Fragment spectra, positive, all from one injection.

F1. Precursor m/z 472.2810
472.283 (I=100) C26H38N3O5+ precursor
455.252 (I=6) C26H35N2O5+ (loss of NH3)
324.232 (I=7) C22H30NO+
307.199 (I=5)
294.217 (I=6) C16H28N3O2+
278.192 (I=5)
276.219 (I=10) C17H28N2O+•
236.129 (I=24) C13H18NO3+
235.946 (I=5)
222.111 (I=6) C12H16NO3+
206.117 (I=29) C12H16NO2+
205.135 (I=6)
149.059 (I=5) C9H9O2+
137.056 (I=12) C3H9N2O4+
Annotation: Ion formula probably C26H38N3O5+. A better scan would help confirm this. RT 160 s.

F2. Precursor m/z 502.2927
502.288 (I=100) C27H40N3O6+ precursor
485.265 (I=15) C27H37N2O6+ (loss of NH3)
463.079 (I=8)
426.147 (I=9)
339.113 (I=8)
250.143 (I=9) C14H20NO3+
237.133 (I=19)
236.128 (I=57) C13H18NO3+
236.100 (I=10)
228.216 (I=8)
218.956 (I=8)
140.072 (I=8) C7H10NO2+
137.059 (I=39) C8H9O2+
86.098 (I=9)
Annotation: Ion formula probably C27H40N3O6+. A better scan would help confirm this. RT 161 s.

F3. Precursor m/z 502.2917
502.292 (I=100) C27H40N3O6+ precursor
485.262 (I=3) C27H37N2O6+ (loss of NH3)
324.230 (I=1)
307.202 (I=3) C17H27N2O3+
294.195 (I=1)
250.144 (I=4) C14H20NO3+
238.132 (I=1)
237.130 (I=5)
236.128 (I=30) C13H18NO3+
235.141 (I=1)
179.068 (I=4) C8H9N3O2+•
138.063 (I=1)
137.059 (I=13) C8H9O2+
122.035 (I=2) C5H4N3O+
Annotation: Ion formula probably C27H40N3O6+. RT 163 s.
Ranked candidates for C27H39N3O6 [M+H]+: COc1cc(CCC(=O)NCCCN(CCCCN)C(=O)CCc2ccc(O)c(OC)c2)ccc1O (in silico) 0.09; COc1cc(CCC(=O)NCCCCNCCCNC(=O)CCc2ccc(O)c(OC)c2)ccc1O (in silico) 0.04; none of these 0.87

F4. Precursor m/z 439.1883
439.186 (I=66) C24H27N2O6+ precursor
425.239 (I=12)
422.159 (I=12) C24H24NO6+ (loss of NH3)
368.079 (I=9)
324.096 (I=11)
323.092 (I=16) C19H15O5+
305.179 (I=11) C21H23NO+•
291.077 (I=9) C17H11N2O3+
256.065 (I=15)
220.134 (I=10) C13H18NO2+
207.117 (I=19)
206.117 (I=100) C12H16NO2+
201.054 (I=25) C12H9O3+
149.059 (I=21) C9H9O2+
Annotation: Ion formula probably C24H27N2O6+. A better scan would help confirm this. RT 164 s.

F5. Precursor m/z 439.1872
439.191 (I=7) C24H27N2O6+ precursor
220.133 (I=6) C13H18NO2+
207.122 (I=5)
206.118 (I=100) C12H16NO2+
149.060 (I=23) C9H9O2+
148.076 (I=3)
121.065 (I=9) C8H9O+
Annotation: Ion C24H27N2O6+, likely [M+H]+ of C24H26N2O6; structure open. A better scan would help confirm this. RT 165 s.

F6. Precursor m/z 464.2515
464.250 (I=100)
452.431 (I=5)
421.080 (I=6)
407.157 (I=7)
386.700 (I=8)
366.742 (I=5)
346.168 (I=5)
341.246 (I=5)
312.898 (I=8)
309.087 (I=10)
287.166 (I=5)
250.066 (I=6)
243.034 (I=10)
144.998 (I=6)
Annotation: Composition C25H35N3NaO4+; not identified further. Another ion of the same compound would help confirm this. RT 167 s.

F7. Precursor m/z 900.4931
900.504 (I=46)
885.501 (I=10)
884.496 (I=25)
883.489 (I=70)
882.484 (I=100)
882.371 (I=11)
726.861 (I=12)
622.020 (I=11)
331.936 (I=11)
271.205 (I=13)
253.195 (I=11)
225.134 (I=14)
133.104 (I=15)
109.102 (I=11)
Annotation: Precursor loses H2O to 882.484. Low-mass fragments fit 109.102 C8H13+. RT 169 s.

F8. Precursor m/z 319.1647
304.105 (I=15)
302.159 (I=15)
301.156 (I=45) C17H21N2O3+ (loss of H2O)
276.124 (I=12) C15H18NO4+ (loss of C2H5N)
273.165 (I=28)
264.961 (I=12)
258.117 (I=18)
195.084 (I=12)
194.081 (I=100) C10H12NO3+
176.067 (I=17)
166.085 (I=90)
148.075 (I=77) C9H10NO+
140.075 (I=12)
134.060 (I=12) C8H8NO+
Annotation: Ion C17H23N2O4+, likely [M+H]+ of C17H22N2O4; structure open. A better scan would help confirm this. RT 193 s.
Ranked candidates for C17H22N2O4 [M+H]+: CCc1c(Cc2[nH]c(C(=O)O)c(C)c2CC)[nH]c(C(=O)O)c1C 0.10; none of these 0.90

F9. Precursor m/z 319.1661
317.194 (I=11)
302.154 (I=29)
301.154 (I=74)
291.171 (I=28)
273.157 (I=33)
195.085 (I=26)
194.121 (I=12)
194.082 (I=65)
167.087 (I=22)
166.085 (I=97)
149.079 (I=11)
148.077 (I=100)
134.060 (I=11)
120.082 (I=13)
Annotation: Composition C17H23N2O4+; not identified further. A better scan would help confirm this. RT 199 s.

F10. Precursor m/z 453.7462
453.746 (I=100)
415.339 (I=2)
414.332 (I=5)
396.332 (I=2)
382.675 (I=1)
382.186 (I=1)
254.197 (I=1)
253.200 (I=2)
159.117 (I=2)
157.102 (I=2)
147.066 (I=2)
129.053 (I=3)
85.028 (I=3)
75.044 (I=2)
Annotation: Low-mass fragments fit 159.117 C12H15+, 157.102 C12H13+, 85.028 C4H5O2+, 75.044 C3H7O2+. RT 205 s.

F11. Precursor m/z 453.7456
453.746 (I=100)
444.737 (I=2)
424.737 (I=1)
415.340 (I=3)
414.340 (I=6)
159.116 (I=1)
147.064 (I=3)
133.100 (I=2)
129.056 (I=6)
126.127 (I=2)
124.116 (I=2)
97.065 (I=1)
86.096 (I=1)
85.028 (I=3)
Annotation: Low-mass fragments fit 159.116 C12H15+, 126.127 C8H16N+, 97.065 C6H9O+, 86.096 C5H12N+, 85.028 C4H5O2+. RT 206 s.

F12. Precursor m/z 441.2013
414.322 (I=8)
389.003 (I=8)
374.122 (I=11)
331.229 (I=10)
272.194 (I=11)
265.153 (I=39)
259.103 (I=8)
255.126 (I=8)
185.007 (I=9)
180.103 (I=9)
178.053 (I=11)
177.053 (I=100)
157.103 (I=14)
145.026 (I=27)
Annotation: Ion formula probably C24H29N2O6+. RT 208 s.

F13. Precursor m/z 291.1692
248.991 (I=17)
237.016 (I=7)
236.065 (I=13)
229.005 (I=9)
227.957 (I=9)
214.110 (I=10)
179.003 (I=5)
173.916 (I=5)
167.086 (I=25) C13H11+
166.086 (I=100) C9H12NO2+
165.003 (I=6)
151.098 (I=7)
126.024 (I=6)
111.024 (I=6)
Annotation: Ion C16H23N2O3+, likely [M+H]+ of C16H22N2O3; structure open. A better scan would help confirm this. RT 211 s.

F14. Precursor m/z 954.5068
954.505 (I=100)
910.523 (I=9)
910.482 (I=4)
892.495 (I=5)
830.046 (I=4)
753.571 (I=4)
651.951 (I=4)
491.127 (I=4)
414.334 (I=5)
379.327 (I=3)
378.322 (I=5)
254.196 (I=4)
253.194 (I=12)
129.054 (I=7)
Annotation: Composition C48H76NO18+; not identified further. A better scan would help confirm this. RT 215 s.

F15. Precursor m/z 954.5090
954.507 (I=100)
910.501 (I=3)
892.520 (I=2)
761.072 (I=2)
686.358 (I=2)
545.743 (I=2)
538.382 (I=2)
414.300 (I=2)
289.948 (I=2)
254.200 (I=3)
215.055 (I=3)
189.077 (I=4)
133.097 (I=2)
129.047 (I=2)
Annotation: Composition C48H76NO18+; not identified further. A better scan would help confirm this. RT 216 s.

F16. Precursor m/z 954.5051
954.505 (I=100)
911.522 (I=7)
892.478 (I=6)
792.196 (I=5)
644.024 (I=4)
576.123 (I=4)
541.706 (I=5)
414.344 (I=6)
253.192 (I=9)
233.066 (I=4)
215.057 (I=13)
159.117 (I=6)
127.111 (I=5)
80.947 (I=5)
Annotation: Composition C48H76NO18+; not identified further. A better scan would help confirm this. RT 217 s.

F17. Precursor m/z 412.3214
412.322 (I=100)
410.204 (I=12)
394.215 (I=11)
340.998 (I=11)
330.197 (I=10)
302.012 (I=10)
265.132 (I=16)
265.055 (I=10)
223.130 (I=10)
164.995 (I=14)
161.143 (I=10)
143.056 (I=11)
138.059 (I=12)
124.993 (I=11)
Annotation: Ion formula probably C27H42NO2+. RT 221 s.

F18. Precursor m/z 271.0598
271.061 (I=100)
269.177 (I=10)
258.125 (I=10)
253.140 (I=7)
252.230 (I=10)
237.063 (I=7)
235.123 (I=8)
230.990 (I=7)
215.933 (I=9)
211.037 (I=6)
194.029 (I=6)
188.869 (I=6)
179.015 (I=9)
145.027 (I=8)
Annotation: Ion formula probably C15H11O5+. A better scan would help confirm this. RT 232 s.

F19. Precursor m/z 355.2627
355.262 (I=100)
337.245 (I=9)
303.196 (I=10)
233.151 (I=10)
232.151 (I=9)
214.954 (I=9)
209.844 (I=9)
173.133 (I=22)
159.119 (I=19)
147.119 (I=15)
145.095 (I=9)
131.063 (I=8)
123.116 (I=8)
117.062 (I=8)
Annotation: Low-mass fragments fit 173.133 C13H17+, 123.116 C9H15+. RT 240 s.

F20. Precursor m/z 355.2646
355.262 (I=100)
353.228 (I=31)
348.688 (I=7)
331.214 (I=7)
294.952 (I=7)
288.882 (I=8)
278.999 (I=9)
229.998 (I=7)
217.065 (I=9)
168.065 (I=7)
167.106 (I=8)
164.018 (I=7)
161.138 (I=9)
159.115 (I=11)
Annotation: Composition C24H35O2+; not identified further. A better scan would help confirm this. RT 242 s.

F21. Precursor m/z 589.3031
589.304 (I=31)
587.297 (I=12)
468.240 (I=13)
467.237 (I=12)
466.233 (I=16) C26H32N3O5+
465.223 (I=7)
464.221 (I=18) C31H30NO3+
447.216 (I=7) C28H31O5+
346.193 (I=6)
344.169 (I=36)
343.165 (I=100) C19H23N2O4+
343.106 (I=11)
333.191 (I=6) C17H25N4O3+
183.003 (I=6)
Annotation: Tentatively C=CC1=C(C)C(CC2=NC(=Cc3[nH]c(CC4NC(=O)C(C)=C4CC)c(C)c3CCC(=O)O)C(CCC(=O)O)=C2C)NC1=O (C33H40N4O6, [M+H]+). Likely class: Tetrapyrroles and derivatives. RT 242 s.
Ranked candidates for C33H40N4O6 [M+H]+: C=CC1=C(C)C(CC2=NC(=Cc3[nH]c(CC4NC(=O)C(C)=C4CC)c(C)c3CCC(=O)O)C(CCC(=O)O)=C2C)NC1=O 0.50; C=CC1=C(C)C(=O)NC1CC1=NC(=Cc2[nH]c(CC3NC(=O)C(CC)=C3C)c(C)c2CCC(=O)O)C(CCC(=O)O)=C1C 0.06; none of these 0.44

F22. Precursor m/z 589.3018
589.302 (I=100) C33H41N4O6+ precursor
587.292 (I=11)
587.251 (I=7)
467.242 (I=16)
466.227 (I=23) C30H30N2O3+•
465.225 (I=25) C28H33O6+
464.220 (I=49)
348.198 (I=21)
347.193 (I=13) C14H27N4O6+
346.190 (I=12) C22H24N3O+
344.167 (I=16)
343.164 (I=52) C19H23N2O4+
333.182 (I=15) C18H25N2O4+
299.142 (I=9) C22H19O+
Annotation: Ion C33H41N4O6+, likely [M+H]+ of C33H40N4O6; structure open. Likely class: Tetrapyrroles and derivatives. RT 245 s.
Ranked candidates for C33H40N4O6 [M+H]+: C=CC1=C(C)C(CC2=NC(=Cc3[nH]c(CC4NC(=O)C(C)=C4CC)c(C)c3CCC(=O)O)C(CCC(=O)O)=C2C)NC1=O 0.39; C=CC1=C(C)C(=O)NC1CC1=NC(=Cc2[nH]c(CC3NC(=O)C(CC)=C3C)c(C)c2CCC(=O)O)C(CCC(=O)O)=C1C 0.04; none of these 0.57

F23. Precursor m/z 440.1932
438.302 (I=34)
428.526 (I=9)
394.220 (I=7)
371.674 (I=7)
308.109 (I=7)
298.125 (I=9)
273.084 (I=6)
265.045 (I=7)
256.966 (I=6)
179.066 (I=6)
177.055 (I=100) C10H9O3+
147.040 (I=7)
145.028 (I=21) C9H5O2+
137.057 (I=6)
Annotation: Ion formula probably C21H30NO9+. A better scan would help confirm this. RT 246 s.

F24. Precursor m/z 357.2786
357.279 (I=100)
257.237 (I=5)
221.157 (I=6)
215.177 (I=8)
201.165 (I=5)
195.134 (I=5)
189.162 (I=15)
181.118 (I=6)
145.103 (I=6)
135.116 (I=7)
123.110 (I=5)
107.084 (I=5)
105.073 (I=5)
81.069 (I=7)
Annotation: Composition C24H37O2+; not identified further. RT 262 s.

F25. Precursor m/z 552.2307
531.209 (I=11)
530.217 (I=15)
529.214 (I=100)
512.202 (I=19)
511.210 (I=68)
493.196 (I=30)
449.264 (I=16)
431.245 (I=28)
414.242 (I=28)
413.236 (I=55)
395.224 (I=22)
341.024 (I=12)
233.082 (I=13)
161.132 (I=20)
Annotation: Low-mass fragments fit 161.132 C12H17+. RT 262 s.

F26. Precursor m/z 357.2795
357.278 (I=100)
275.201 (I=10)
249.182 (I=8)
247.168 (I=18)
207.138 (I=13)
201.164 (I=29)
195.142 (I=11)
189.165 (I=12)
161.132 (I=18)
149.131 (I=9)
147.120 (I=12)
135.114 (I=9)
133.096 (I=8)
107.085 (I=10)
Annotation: Composition C24H37O2+; not identified further. RT 263 s.

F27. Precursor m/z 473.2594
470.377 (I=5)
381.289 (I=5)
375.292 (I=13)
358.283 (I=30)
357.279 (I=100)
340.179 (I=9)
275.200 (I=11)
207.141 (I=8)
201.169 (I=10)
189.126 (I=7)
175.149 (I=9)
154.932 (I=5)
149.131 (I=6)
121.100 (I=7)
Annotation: Ion formula probably C24H41O7S+. RT 265 s.

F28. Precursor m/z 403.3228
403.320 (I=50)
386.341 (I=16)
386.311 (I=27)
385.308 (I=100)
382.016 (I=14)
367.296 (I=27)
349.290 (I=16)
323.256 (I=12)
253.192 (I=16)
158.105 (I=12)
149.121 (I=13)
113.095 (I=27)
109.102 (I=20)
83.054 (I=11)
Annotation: Composition C26H43O3+; not identified further. A better scan would help confirm this. RT 266 s.

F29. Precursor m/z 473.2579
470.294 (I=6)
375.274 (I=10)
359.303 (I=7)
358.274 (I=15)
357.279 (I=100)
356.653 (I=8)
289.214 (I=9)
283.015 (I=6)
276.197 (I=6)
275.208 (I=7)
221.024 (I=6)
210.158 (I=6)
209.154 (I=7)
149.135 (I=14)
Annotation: Ion formula probably C24H41O7S+. RT 266 s.

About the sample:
Source: Homo sapiens
Mass spectrometer: impact
Preparation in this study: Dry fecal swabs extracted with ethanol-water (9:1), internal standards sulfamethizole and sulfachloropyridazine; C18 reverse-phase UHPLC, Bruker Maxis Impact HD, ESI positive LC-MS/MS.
This injection: extract: ethanol-water (9:1); time: day 24; method: C18 reverse phase, ESI positive, Maxis Impact HD; clinical group: healthy; material: feces
Dataset: Malawi Legume Study
Accession: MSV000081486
